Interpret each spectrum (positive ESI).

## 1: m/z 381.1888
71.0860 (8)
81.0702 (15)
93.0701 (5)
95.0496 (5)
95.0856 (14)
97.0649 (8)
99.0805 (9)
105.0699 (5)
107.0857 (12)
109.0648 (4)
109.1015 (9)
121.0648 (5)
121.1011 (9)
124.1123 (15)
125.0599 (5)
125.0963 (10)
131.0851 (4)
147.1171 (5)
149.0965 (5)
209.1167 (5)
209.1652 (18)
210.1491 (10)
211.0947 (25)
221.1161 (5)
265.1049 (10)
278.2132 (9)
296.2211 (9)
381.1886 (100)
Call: Low-mass fragments fit 149.0965 C10H13O+, 147.1171 C11H15+, 131.0851 C10H11+, 125.0963 C8H13O+, 125.0599 C7H9O2+, 124.1123 C8H14N+, 121.1011 C9H13+, 121.0648 C8H9O+, 109.1015 C8H13+, 109.0648 C7H9O+, 107.0857 C8H11+, 105.0699 C8H9+, 99.0805 C6H11O+, 97.0649 C6H9O+, 95.0856 C7H11+, 95.0496 C6H7O+, 93.0701 C7H9+, 81.0702 C6H9+, 71.0860 C5H11+. tR 308 s.

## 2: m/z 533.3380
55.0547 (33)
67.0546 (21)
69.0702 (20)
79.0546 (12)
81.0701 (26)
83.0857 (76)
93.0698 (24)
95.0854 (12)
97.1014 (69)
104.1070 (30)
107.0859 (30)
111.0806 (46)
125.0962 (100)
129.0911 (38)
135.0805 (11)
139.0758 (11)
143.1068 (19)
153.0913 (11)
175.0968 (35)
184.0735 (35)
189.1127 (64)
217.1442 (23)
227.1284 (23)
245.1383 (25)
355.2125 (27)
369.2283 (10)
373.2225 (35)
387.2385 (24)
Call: Low-mass fragments fit 143.1068 C8H15O2+, 135.0805 C9H11O+, 129.0911 C7H13O2+, 125.0962 C8H13O+, 111.0806 C7H11O+, 107.0859 C8H11+, 104.1070 C5H14NO+, 97.1014 C7H13+, 95.0854 C7H11+, 93.0698 C7H9+, 83.0857 C6H11+, 81.0701 C6H9+, 79.0546 C6H7+, 69.0702 C5H9+, 67.0546 C5H7+, 55.0547 C4H7+. Often a marker: 104.1070 (choline); isomers are possible. tR 309 s.

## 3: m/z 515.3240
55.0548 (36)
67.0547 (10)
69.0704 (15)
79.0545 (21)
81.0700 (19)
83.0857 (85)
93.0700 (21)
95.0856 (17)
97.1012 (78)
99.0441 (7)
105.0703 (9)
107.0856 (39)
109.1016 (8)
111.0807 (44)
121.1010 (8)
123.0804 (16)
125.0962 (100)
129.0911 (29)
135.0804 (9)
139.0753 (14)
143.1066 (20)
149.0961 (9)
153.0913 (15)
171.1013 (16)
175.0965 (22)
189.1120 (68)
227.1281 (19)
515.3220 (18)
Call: Ion formula probably C27H47O9+. This ion alone may not settle the call. tR 309 s.
Peaks:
55.0548 = C4H7+
67.0547 = C5H7+
69.0704 = C5H9+
79.0545 = C6H7+
81.0700 = C6H9+
83.0857 = C6H11+
93.0700 = C7H9+
95.0856 = C7H11+
97.1012 = C7H13+
99.0441 = C5H7O2+
105.0703 = C8H9+
107.0856 = C8H11+
109.1016 = C8H13+
111.0807 = C7H11O+
121.1010 = C9H13+
123.0804 = C8H11O+
125.0962 = C8H13O+
129.0911 = C7H13O2+
135.0804 = C9H11O+
139.0753 = C8H11O2+
143.1066 = C8H15O2+
149.0961 = C10H13O+
153.0913 = C9H13O2+
171.1013 = C9H15O3+
175.0965 = C8H15O4+
189.1120 = C9H17O4+
227.1281 = C12H19O4+
515.3220 = precursor

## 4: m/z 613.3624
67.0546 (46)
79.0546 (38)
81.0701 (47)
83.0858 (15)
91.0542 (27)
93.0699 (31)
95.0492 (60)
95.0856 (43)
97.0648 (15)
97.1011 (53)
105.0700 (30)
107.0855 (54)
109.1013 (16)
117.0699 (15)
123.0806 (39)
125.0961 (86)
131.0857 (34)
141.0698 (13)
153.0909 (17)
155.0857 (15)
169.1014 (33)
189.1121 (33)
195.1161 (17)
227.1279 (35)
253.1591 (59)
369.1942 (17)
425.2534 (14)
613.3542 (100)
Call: Tentative formulas, best first: C30H53N4O7S+ (score 0.16, explains 100%); C38H49N2O5+ (score 0.12, explains 97%). Low-mass fragments fit 169.1014 C13H13+, 155.0857 C12H11+, 141.0698 C11H9+, 131.0857 C10H11+, 123.0806 C8H11O+, 117.0699 C9H9+, 109.1013 C8H13+, 107.0855 C8H11+, 105.0700 C8H9+, 97.1011 C7H13+, 97.0648 C6H9O+, 95.0856 C7H11+, 95.0492 C6H7O+, 93.0699 C7H9+, 91.0542 C7H7+, 83.0858 C6H11+, 81.0701 C6H9+, 79.0546 C6H7+, 67.0546 C5H7+. Often a marker: 91.0542 (benzyl or tropylium); isomers are possible. tR 309 s.

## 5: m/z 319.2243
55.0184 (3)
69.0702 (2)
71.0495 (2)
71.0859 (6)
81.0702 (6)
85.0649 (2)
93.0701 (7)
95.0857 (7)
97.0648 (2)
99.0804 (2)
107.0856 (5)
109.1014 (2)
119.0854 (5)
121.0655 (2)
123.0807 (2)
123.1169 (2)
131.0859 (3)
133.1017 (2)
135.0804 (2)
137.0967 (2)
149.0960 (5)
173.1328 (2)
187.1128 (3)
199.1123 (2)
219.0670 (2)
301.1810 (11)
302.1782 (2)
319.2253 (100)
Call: Ion formula C18H32NaO3+; adduct and structure open. This ion alone may not settle the call. tR 309 s.
Peaks:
55.0184 = C3H3O+
69.0702 = C5H9+
71.0495 = C4H7O+
71.0859 = C5H11+
81.0702 = C6H9+
85.0649 = C5H9O+
93.0701 = C7H9+
95.0857 = C7H11+
97.0648 = C6H9O+
99.0804 = C6H11O+
107.0856 = C8H11+
109.1014 = C8H13+
119.0854 = C9H11+
121.0655 = C8H9O+
123.0807 = C8H11O+
123.1169 = C9H15+
131.0859 = C10H11+
133.1017 = C10H13+
135.0804 = C9H11O+
137.0967 = C9H13O+
149.0960 = C10H13O+
173.1328 = C13H17+
319.2253 = precursor

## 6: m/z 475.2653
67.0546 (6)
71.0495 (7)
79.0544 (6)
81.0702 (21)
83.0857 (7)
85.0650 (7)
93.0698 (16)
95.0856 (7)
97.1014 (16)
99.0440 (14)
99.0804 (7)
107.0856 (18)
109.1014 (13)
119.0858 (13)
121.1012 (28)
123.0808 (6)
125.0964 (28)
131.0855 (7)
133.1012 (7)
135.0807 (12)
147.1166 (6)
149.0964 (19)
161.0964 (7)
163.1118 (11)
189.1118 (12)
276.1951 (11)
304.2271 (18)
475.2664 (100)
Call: Tentative formulas, best first: C22H39N2O9+ (score 0.59, explains 100%). Assuming C22H39N2O9+: fragment formulas: 304.2271 C19H30NO2+, 276.1951 C17H26NO2+, 189.1118 C9H17O4+, 163.1118 C11H15O+, 161.0964 C11H13O+, 149.0964 C10H13O+, 147.1166 C11H15+, 135.0807 C9H11O+, 133.1012 C10H13+, 131.0855 C10H11+, 125.0964 C8H13O+, 123.0808 C8H11O+, 121.1012 C9H13+, 119.0858 C9H11+, 109.1014 C8H13+, 107.0856 C8H11+, 99.0804 C6H11O+, 99.0440 C5H7O2+, 97.1014 C7H13+, 95.0856 C7H11+, 93.0698 C7H9+, 85.0650 C5H9O+, 83.0857 C6H11+, 81.0702 C6H9+, 79.0544 C6H7+, 71.0495 C4H7O+, 67.0546 C5H7+. tR 310 s.

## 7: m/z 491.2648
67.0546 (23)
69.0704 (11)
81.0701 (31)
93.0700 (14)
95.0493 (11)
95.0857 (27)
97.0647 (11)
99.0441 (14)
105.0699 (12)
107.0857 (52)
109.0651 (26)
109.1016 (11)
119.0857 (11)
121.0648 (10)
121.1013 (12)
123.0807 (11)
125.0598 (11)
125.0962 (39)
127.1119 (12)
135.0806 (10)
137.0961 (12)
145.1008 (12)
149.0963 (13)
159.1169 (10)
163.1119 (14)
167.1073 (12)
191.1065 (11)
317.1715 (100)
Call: Low-mass fragments fit 167.1073 C10H15O2+, 163.1119 C11H15O+, 159.1169 C12H15+, 149.0963 C10H13O+, 145.1008 C11H13+, 135.0806 C9H11O+, 127.1119 C8H15O+, 125.0962 C8H13O+, 125.0598 C7H9O2+, 123.0807 C8H11O+, 121.1013 C9H13+, 119.0857 C9H11+, 109.1016 C8H13+, 109.0651 C7H9O+, 107.0857 C8H11+, 105.0699 C8H9+, 99.0441 C5H7O2+, 95.0857 C7H11+, 95.0493 C6H7O+, 93.0700 C7H9+, 81.0701 C6H9+, 69.0704 C5H9+, 67.0546 C5H7+. tR 310 s.

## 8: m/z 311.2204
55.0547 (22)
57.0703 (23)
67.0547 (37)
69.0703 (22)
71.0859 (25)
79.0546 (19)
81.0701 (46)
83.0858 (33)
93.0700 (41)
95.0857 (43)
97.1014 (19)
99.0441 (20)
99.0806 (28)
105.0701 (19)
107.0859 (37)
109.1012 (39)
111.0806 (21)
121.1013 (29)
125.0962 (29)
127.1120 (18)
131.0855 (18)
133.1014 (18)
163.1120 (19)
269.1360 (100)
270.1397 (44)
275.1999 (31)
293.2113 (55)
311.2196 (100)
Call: Mass differences fit H2O to 293.2113, 2 H2O to 275.1999. Low-mass fragments fit 163.1120 C11H15O+, 133.1014 C10H13+, 127.1120 C8H15O+, 125.0962 C8H13O+, 121.1013 C9H13+, 111.0806 C7H11O+, 109.1012 C8H13+, 107.0859 C8H11+, 105.0701 C8H9+, 99.0806 C6H11O+, 99.0441 C5H7O2+, 97.1014 C7H13+, 95.0857 C7H11+, 93.0700 C7H9+, 83.0858 C6H11+, 81.0701 C6H9+, 79.0546 C6H7+, 71.0859 C5H11+, 69.0703 C5H9+, 67.0547 C5H7+, 57.0703 C4H9+, 55.0547 C4H7+. tR 310 s.

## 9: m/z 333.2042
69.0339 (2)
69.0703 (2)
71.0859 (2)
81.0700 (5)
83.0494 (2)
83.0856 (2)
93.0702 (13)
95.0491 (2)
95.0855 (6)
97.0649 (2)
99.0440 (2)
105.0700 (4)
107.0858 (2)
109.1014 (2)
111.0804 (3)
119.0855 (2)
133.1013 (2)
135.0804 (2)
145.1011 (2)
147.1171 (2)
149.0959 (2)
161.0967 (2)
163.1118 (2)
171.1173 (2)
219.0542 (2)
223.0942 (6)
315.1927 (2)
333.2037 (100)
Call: Ion formula probably C18H30NaO4+. tR 311 s.
Peaks:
69.0339 = C4H5O+
69.0703 = C5H9+
71.0859 = C5H11+
81.0700 = C6H9+
83.0494 = C5H7O+
83.0856 = C6H11+
93.0702 = C7H9+
95.0491 = C6H7O+
95.0855 = C7H11+
97.0649 = C6H9O+
99.0440 = C5H7O2+
105.0700 = C8H9+
107.0858 = C8H11+
109.1014 = C8H13+
111.0804 = C7H11O+
119.0855 = C9H11+
133.1013 = C10H13+
135.0804 = C9H11O+
145.1011 = C11H13+
147.1171 = C11H15+
149.0959 = C10H13O+
161.0967 = C11H13O+
163.1118 = C11H15O+
171.1173 = C13H15+
223.0942 = C10H16NaO4+
315.1927 = C18H28NaO3+
333.2037 = precursor

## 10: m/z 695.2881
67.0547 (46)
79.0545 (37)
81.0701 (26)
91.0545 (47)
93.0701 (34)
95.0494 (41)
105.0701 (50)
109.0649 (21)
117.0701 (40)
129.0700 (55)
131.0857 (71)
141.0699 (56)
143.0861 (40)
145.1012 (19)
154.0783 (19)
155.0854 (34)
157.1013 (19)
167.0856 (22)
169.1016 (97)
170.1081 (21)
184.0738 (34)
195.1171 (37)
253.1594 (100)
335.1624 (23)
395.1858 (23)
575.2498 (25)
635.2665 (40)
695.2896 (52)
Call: Tentative formulas, best first: C34H47O15+ (score 0.18, explains 95%); C32H48NaO15+ (score 0.10, explains 96%); C41H43O10+ (score 0.08, explains 96%). Mass differences fit C2H4O2 to 635.2665. Low-mass fragments fit 169.1016 C13H13+, 157.1013 C12H13+, 155.0854 C12H11+, 145.1012 C11H13+, 143.0861 C11H11+, 141.0699 C11H9+, 131.0857 C10H11+, 129.0700 C10H9+, 117.0701 C9H9+, 109.0649 C7H9O+, 105.0701 C8H9+, 95.0494 C6H7O+, 93.0701 C7H9+, 91.0545 C7H7+, 81.0701 C6H9+, 79.0545 C6H7+, 67.0547 C5H7+. Often a marker: 91.0545 (benzyl or tropylium); isomers are possible. tR 311 s.

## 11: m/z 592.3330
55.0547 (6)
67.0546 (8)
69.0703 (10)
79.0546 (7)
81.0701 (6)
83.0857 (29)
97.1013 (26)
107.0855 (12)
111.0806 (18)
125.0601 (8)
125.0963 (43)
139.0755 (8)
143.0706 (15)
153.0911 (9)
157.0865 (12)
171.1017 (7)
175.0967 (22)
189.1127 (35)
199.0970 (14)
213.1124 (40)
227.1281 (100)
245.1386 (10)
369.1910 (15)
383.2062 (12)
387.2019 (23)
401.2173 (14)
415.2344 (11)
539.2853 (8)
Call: Ion formula probably C28H50NO12+. tR 312 s.
Peaks:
55.0547 = C4H7+
67.0546 = C5H7+
69.0703 = C5H9+
79.0546 = C6H7+
81.0701 = C6H9+
83.0857 = C6H11+
97.1013 = C7H13+
107.0855 = C8H11+
111.0806 = C7H11O+
125.0601 = C7H9O2+
125.0963 = C8H13O+
139.0755 = C8H11O2+
143.0706 = C7H11O3+
153.0911 = C9H13O2+
157.0865 = C8H13O3+
171.1017 = C9H15O3+
175.0967 = C8H15O4+
189.1127 = C9H17O4+
199.0970 = C10H15O4+
213.1124 = C11H17O4+
227.1281 = C12H19O4+
245.1386 = C12H21O5+
369.1910 = C19H29O7+
383.2062 = C20H31O7+
387.2019 = C19H31O8+
401.2173 = C20H33O8+
415.2344 = C21H35O8+
539.2853 = C28H43O10+

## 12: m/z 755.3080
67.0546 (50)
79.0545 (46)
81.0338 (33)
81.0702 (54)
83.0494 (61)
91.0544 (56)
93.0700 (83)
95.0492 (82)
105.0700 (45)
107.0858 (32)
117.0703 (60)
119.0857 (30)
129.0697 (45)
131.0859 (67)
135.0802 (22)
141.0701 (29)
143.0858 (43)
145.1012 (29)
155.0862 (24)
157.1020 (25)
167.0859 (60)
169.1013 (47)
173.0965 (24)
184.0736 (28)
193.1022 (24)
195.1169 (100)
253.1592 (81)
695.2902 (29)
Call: Ion formula probably C34H52NaO17+. This ion alone may not settle the call. tR 312 s.
Peaks:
67.0546 = C5H7+
79.0545 = C6H7+
81.0338 = C5H5O+
81.0702 = C6H9+
83.0494 = C5H7O+
91.0544 = C7H7+
93.0700 = C7H9+
95.0492 = C6H7O+
105.0700 = C8H9+
107.0858 = C8H11+
117.0703 = C9H9+
119.0857 = C9H11+
129.0697 = C10H9+
131.0859 = C10H11+
135.0802 = C9H11O+
141.0701 = C11H9+
143.0858 = C11H11+
145.1012 = C11H13+
155.0862 = C12H11+
157.1020 = C12H13+
167.0859 = C13H11+
169.1013 = C13H13+
173.0965 = C12H13O+
184.0736 = C9H12O4+•
193.1022 = C15H13+
195.1169 = C15H15+
253.1592 = C18H21O+
695.2902 = C32H48NaO15+

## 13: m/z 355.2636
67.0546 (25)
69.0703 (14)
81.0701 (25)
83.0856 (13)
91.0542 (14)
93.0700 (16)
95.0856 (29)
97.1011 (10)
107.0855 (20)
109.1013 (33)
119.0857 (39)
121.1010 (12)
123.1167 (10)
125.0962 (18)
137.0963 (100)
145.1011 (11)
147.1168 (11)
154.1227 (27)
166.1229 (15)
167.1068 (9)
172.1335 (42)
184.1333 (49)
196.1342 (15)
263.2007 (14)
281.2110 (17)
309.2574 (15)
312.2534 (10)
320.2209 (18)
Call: Ion formula probably C24H35O2+. tR 312 s.
Peaks:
67.0546 = C5H7+
69.0703 = C5H9+
81.0701 = C6H9+
83.0856 = C6H11+
91.0542 = C7H7+
93.0700 = C7H9+
95.0856 = C7H11+
97.1011 = C7H13+
107.0855 = C8H11+
109.1013 = C8H13+
119.0857 = C9H11+
121.1010 = C9H13+
123.1167 = C9H15+
125.0962 = C8H13O+
137.0963 = C9H13O+
145.1011 = C11H13+
147.1168 = C11H15+
167.1068 = C10H15O2+
263.2007 = C17H27O2+
309.2574 = C23H33+

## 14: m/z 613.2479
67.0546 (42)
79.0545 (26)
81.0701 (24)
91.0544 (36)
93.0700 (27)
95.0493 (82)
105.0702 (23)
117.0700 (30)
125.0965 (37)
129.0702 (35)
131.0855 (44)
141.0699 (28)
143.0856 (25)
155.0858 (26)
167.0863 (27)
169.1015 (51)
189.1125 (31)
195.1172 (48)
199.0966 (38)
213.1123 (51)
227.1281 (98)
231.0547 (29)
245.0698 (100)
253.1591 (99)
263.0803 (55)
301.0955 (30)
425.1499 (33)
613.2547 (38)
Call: Low-mass fragments fit 169.1015 C13H13+, 155.0858 C12H11+, 143.0856 C11H11+, 141.0699 C11H9+, 131.0855 C10H11+, 129.0702 C10H9+, 125.0965 C8H13O+, 117.0700 C9H9+, 105.0702 C8H9+, 95.0493 C6H7O+, 93.0700 C7H9+, 91.0544 C7H7+, 81.0701 C6H9+, 79.0545 C6H7+, 67.0546 C5H7+. Often a marker: 91.0544 (benzyl or tropylium); isomers are possible. tR 312 s.

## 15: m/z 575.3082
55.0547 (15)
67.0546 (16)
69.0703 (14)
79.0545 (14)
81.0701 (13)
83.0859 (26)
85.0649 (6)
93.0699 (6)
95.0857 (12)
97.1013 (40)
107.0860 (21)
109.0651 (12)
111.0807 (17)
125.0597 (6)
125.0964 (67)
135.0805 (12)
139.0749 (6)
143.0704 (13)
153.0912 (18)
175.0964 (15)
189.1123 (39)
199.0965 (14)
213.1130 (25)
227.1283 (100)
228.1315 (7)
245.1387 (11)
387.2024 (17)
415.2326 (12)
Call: Ion formula probably C28H47O12+. tR 312 s.
Peaks:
55.0547 = C4H7+
67.0546 = C5H7+
69.0703 = C5H9+
79.0545 = C6H7+
81.0701 = C6H9+
83.0859 = C6H11+
85.0649 = C5H9O+
93.0699 = C7H9+
95.0857 = C7H11+
97.1013 = C7H13+
107.0860 = C8H11+
109.0651 = C7H9O+
111.0807 = C7H11O+
125.0597 = C7H9O2+
125.0964 = C8H13O+
135.0805 = C9H11O+
139.0749 = C8H11O2+
143.0704 = C7H11O3+
153.0912 = C9H13O2+
175.0964 = C8H15O4+
189.1123 = C9H17O4+
199.0965 = C10H15O4+
213.1130 = C11H17O4+
227.1283 = C12H19O4+
245.1387 = C12H21O5+
387.2024 = C19H31O8+
415.2326 = C21H35O8+

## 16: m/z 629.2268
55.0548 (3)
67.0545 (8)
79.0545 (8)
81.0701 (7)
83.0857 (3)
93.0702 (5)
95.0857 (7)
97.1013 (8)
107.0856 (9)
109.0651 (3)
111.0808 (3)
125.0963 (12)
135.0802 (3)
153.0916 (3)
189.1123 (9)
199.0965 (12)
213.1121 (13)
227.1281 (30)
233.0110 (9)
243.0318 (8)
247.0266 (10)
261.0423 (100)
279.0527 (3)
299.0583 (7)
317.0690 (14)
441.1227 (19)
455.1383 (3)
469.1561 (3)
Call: Tentative formulas, best first: C29H41O13S+ (score 0.21, explains 100%). Low-mass fragments fit 125.0963 C8H13O+, 107.0856 C8H11+, 97.1013 C7H13+, 95.0857 C7H11+, 81.0701 C6H9+, 79.0545 C6H7+, 67.0545 C5H7+. tR 312 s.

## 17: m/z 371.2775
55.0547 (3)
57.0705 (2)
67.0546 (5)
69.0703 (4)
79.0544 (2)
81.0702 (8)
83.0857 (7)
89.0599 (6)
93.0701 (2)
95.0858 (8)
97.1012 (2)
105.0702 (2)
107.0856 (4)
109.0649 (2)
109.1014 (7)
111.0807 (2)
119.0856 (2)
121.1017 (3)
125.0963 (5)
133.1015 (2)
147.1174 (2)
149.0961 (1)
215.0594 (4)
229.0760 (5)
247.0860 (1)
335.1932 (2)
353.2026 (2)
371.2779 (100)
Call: Ion formula probably C21H39O5+. A better scan would help confirm this. tR 313 s.
Peaks:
55.0547 = C4H7+
57.0705 = C4H9+
67.0546 = C5H7+
69.0703 = C5H9+
79.0544 = C6H7+
81.0702 = C6H9+
83.0857 = C6H11+
93.0701 = C7H9+
95.0858 = C7H11+
97.1012 = C7H13+
105.0702 = C8H9+
107.0856 = C8H11+
109.0649 = C7H9O+
109.1014 = C8H13+
111.0807 = C7H11O+
119.0856 = C9H11+
121.1017 = C9H13+
125.0963 = C8H13O+
133.1015 = C10H13+
147.1174 = C11H15+
149.0961 = C10H13O+
371.2779 = precursor

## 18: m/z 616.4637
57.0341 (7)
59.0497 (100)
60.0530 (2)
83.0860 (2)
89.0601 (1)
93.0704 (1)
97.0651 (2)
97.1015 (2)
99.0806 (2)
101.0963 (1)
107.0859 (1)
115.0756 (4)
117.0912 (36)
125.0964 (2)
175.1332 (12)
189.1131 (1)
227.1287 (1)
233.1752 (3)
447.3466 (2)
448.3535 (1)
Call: Likely PPG (10), CC(O)COC(C)COC(C)COC(C)COC(C)COC(C)COC(C)COC(C)COC(C)COC(C)CO (C30H62O11, [M+NH4]+). Likely class: Organooxygen compounds. tR 313 s.
Chance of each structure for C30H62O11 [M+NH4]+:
PPG (10), CC(O)COC(C)COC(C)COC(C)COC(C)COC(C)COC(C)COC(C)COC(C)COC(C)CO 81%
CC(O)COC(C)COC(C)COC(C)COC(C)COCC(C)OCC(C)OCC(C)OCC(C)OCC(C)O 6%
not listed 13%
Peaks:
57.0341 = C3H5O+
59.0497 = C3H7O+
117.0912 = C6H13O2+
175.1332 = C9H19O3+

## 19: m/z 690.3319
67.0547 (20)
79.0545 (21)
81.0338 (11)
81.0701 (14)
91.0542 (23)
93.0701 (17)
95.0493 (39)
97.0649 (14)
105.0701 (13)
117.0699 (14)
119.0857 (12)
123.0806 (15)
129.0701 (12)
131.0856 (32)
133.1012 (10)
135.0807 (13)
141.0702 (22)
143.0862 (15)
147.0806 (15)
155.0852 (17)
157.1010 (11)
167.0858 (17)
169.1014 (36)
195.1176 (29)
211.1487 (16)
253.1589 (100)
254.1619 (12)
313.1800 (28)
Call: Ion C32H52NO15+, likely [M+NH4]+ of C32H48O15; structure open. tR 314 s.
Peaks:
67.0547 = C5H7+
79.0545 = C6H7+
81.0338 = C5H5O+
81.0701 = C6H9+
91.0542 = C7H7+
93.0701 = C7H9+
95.0493 = C6H7O+
97.0649 = C6H9O+
105.0701 = C8H9+
117.0699 = C9H9+
119.0857 = C9H11+
123.0806 = C8H11O+
129.0701 = C10H9+
131.0856 = C10H11+
133.1012 = C10H13+
135.0807 = C9H11O+
141.0702 = C11H9+
143.0862 = C11H11+
147.0806 = C10H11O+
155.0852 = C12H11+
157.1010 = C12H13+
167.0858 = C13H11+
169.1014 = C13H13+
195.1176 = C15H15+
211.1487 = C16H19+
253.1589 = C18H21O+
313.1800 = C20H25O3+

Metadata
Organism or sample type: Homo sapiens
Mass spectrometer: Q Exactive
Preparation in this study: Swabs extracted with 100% water, 50% or 90% ethanol, or 50% or 90% methanol; C18 reversed-phase UHPLC, Q Exactive, positive mode LC-MS/MS.
This injection: method: C18 RP-UHPLC Q Exactive positive; extract: 50% ethanol; material: feces; swab type: S3
Dataset: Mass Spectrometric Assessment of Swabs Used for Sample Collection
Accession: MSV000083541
